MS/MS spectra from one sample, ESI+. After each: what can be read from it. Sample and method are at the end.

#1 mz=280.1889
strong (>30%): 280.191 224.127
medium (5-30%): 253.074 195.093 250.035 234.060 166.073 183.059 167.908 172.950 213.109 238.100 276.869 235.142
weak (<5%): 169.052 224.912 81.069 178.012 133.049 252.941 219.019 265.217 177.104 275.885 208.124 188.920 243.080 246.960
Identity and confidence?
The ion is C16H26NO3+. A better scan would help confirm this. Retention 7.0 min.

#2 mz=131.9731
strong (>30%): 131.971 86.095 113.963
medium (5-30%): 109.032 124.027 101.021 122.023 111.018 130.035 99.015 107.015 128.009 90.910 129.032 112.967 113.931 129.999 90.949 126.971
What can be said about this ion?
Neutral losses: H2O to 113.963. Formula: undetermined. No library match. Retention 3.5 min.

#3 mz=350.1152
strong (>30%): 160.041 [C6H10NO2S+]
medium (5-30%): 301.008 114.036 [C5H8NS+] 191.085 276.039 150.022 [C4H8NO3S+] 228.918 344.878 339.010 129.043 196.944 285.173 306.876 341.951 161.040 238.167 86.885 220.942 331.296 134.066
weak (<5%): 195.020 [C8H7N2O2S+] 344.953 261.026
Identity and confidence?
Tentatively Ampicillin, CC1(C)SC2C(NC(=O)C(N)c3ccccc3)C(=O)N2C1C(=O)O or a related isomer (C16H19N3O4S, [M+H]+). Retention 2.4 min.
Possible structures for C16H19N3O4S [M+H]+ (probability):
Ampicillin, CC1(C)SC2C(NC(=O)C(N)c3ccccc3)C(=O)N2C1C(=O)O 0.43
Penicillin T, CC1(C)SC2C(NC(=O)Cc3ccc(N)cc3)C(=O)N2C1C(=O)O 0.04
not listed 0.53

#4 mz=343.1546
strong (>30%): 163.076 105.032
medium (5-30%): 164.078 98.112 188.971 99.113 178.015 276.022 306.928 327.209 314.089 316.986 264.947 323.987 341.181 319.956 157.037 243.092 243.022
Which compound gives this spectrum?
Likely Di(propylene glycol) dibenzoate, CC(COCC(C)OC(=O)c1ccccc1)OC(=O)c1ccccc1 (C20H22O5, [M+H]+). Some main peaks are unassigned, so the spectrum may be mixed. Retention 7.5 min.

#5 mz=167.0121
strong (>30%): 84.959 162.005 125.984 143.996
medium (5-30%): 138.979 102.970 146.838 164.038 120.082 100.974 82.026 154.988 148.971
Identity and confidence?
Likely inorganic or metal-containing ion. Retention 4.8 min.

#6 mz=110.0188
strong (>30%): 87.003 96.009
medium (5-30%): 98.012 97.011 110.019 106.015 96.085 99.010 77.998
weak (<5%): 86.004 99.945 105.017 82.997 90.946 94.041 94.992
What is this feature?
Reads as magnesium adduct ion (MgC2H7O2Na+). Retention 7.8 min.

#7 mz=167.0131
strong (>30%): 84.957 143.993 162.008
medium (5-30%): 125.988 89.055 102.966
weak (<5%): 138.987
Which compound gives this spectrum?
Likely inorganic or metal-containing ion. Retention 7.1 min.

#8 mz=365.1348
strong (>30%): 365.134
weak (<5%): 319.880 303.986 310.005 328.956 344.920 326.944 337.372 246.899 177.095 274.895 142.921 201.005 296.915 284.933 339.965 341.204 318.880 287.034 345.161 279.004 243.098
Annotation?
Ion formula probably C20H22NaO5+. Another ion of the same compound would help confirm this. Retention 7.5 min.

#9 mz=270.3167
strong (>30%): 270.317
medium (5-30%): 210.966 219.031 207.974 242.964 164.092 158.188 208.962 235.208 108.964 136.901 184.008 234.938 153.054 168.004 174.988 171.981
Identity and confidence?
Ion formula probably C18H40N+. A better scan would help confirm this. Retention 6.9 min.

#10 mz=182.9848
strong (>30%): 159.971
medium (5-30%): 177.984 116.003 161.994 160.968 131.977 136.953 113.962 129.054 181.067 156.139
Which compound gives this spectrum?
Likely inorganic or metal-containing ion. Retention 5.8 min.

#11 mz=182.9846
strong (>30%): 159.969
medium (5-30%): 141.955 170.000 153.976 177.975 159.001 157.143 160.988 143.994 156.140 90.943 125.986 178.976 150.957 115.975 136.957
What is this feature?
Likely inorganic or metal-containing ion. Retention 4.7 min.

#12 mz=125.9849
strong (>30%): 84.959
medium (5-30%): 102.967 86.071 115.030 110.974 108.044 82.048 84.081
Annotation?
Reads as calcium adduct ion (CaC3H4NO2+). Retention 4.7 min.

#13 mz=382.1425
strong (>30%): 382.142 [C17H24N3O5S+ precursor] 365.114 [C17H21N2O5S+ (loss of NH3)]
medium (5-30%): 223.106 [C11H15N2O3+] 160.043 [C6H10NO2S+] 178.086 [C10H12NO2+] 173.069 [C10H9N2O+] 333.088 [C16H17N2O4S+ (loss of CH7NO)] 106.063 249.091 [C9H17N2O4S+] 206.085 [C8H16NO3S+] 201.063 233.094 127.045 334.080 224.110 247.050 285.126 [C13H21N2O3S+ (loss of C4H3NO2)] 347.095
weak (<5%): 216.058 [C11H10N3S+] 287.091 [C16H15O5+ (loss of CH9N3S)] 160.020 [C9H6NS+] 118.065 [C8H8N+] 179.086 217.069 200.039 [C8H10NO3S+] 202.063 247.072 206.065 [C11H12NOS+] 348.088 305.097 [C15H17N2O3S+ (loss of C2H7NO2)] 132.082 161.054 [C5H9N2O4+] 259.064 [C11H15O5S+] 259.081 149.029 207.106 [C9H19O3S+]
Which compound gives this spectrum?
Ion C17H24N3O5S+, likely [M+H]+ of C17H23N3O5S; structure open. Likely class: Carboxylic acids and derivatives. A better scan would help confirm this. Retention 2.1 min.
Possible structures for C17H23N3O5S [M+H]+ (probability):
COC(=O)C(NC(=O)C(N)c1ccccc1)C1NC(C(=O)O)C(C)(C)S1 (in silico) 0.06
CC1(C)SC(CC(NC(=O)C(N)c2ccccc2)C(=O)O)NC1C(=O)O 0.04
not listed 0.90

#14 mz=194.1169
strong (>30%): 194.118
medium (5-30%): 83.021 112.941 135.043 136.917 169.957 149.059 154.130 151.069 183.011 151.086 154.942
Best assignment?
Ion formula probably C11H16NO2+. A better scan would help confirm this. Retention 7.0 min.

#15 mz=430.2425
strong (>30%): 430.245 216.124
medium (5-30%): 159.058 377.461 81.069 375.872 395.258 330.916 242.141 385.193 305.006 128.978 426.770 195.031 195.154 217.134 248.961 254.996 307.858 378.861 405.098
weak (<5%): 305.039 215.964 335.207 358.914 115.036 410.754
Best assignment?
The ion is C21H36NO8+. A better scan would help confirm this. Retention 2.5 min.

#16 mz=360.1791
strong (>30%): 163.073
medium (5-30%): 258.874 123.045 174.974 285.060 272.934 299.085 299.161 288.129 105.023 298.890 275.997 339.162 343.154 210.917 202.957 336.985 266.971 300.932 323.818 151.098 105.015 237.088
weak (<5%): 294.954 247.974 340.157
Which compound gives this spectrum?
Ion formula probably C20H26NO5+. A better scan would help confirm this. Some main peaks are unassigned, so the spectrum may be mixed. Retention 7.5 min.

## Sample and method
Organism or sample type: Homo sapiens
MS platform: maXis
Run details: blank injection
Method: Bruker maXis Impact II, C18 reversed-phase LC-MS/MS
Material: sputum
Extract: ethyl acetate and methanol
Clinical group: cystic fibrosis
Project: Longitudinal CF Sputum Samples
